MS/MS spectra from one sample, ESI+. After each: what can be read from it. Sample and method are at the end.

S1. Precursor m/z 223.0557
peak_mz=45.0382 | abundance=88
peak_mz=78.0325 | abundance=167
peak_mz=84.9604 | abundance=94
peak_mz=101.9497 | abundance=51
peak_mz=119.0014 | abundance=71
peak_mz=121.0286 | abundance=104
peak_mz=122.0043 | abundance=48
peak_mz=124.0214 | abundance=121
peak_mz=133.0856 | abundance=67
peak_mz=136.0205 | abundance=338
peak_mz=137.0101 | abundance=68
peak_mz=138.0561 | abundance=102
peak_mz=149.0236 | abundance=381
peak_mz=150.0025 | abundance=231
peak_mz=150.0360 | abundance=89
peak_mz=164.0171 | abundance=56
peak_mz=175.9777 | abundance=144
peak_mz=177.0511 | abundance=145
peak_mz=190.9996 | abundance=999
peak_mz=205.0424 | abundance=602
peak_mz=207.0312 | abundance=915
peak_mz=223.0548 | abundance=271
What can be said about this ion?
Neutral losses: CH2O2 to 177.0511. By mass alone: 138.0561 C7H8NO2+. Formula: undetermined. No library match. RT = 2.3 min

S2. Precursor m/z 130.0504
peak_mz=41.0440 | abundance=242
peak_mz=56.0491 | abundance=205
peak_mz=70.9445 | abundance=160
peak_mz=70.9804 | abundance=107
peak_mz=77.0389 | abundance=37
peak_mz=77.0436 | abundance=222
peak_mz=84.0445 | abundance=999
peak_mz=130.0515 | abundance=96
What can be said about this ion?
Tentatively Pyroglutamic acid, O=C1CCC(C(=O)O)N1 (C5H7NO3, [M+H]+). Class: Carboxylic acids and derivatives. Estimated probability 0.52. RT = 1.0 min.
Chance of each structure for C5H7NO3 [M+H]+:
  Pyroglutamic acid, O=C1CCC(C(=O)O)N1 (0.52)
  5-hydroxy-2,3-dihydro-1H-pyrrole-2-carboxylic acid, O=C(O)C1CC=C(O)N1 (0.04)
  4-Oxoproline, O=C1CNC(C(=O)O)C1 (0.04)
  not listed (0.40)
Peak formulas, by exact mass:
  m/z 56.0491 C3H6N+ loss of C2H2O3
  m/z 84.0445 C4H6NO+ loss of CH2O2

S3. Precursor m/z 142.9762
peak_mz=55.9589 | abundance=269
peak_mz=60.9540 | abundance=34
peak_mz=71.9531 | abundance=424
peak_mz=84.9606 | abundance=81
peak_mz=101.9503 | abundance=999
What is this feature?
Reads as inorganic or metal-containing ion. Estimated probability 0.80. RT = 0.7 min

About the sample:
Source given for the study: unidentified soil organisms
MS platform: TripleTOF 5600
Study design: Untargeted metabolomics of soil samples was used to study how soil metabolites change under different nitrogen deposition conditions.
Material: soil
Method: positive mode, TripleTOF 5600
Dataset: Nitrogen deposition soil samples
